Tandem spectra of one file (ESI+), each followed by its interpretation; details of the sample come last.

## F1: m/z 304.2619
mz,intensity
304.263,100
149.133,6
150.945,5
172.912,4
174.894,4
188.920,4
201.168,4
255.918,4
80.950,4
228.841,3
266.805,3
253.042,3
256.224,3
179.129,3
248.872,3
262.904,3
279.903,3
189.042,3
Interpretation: Ion formula probably C20H34NO+. A better scan would help confirm this. It comes off at 6.5 min.

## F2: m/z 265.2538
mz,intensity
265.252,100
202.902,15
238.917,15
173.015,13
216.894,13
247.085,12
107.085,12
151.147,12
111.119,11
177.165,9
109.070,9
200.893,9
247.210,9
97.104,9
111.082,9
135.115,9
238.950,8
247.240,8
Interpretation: Ion formula C18H33O+; adduct and structure open. A better scan would help confirm this. It comes off at 6.5 min.

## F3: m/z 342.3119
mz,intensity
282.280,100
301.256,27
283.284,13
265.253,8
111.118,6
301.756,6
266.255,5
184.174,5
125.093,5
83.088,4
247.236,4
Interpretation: Ion formula probably C19H40N3O2+. Confidence 0.64. It comes off at 6.5 min.
Fragment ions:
  282.280 = C18H36NO+ loss of CH4N2O
  265.253 = C18H33O+ loss of CH7N3O

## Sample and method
Sample origin: Mus musculus
Instrument: maXis
Preparation in this study: Tissue and biofluid extracts analysed by LC-MS/MS on a Bruker maXis qTOF; dilution series and pooled mixes included as quality controls.
Treatment: saline, Streptococcus
Material: serum
Study: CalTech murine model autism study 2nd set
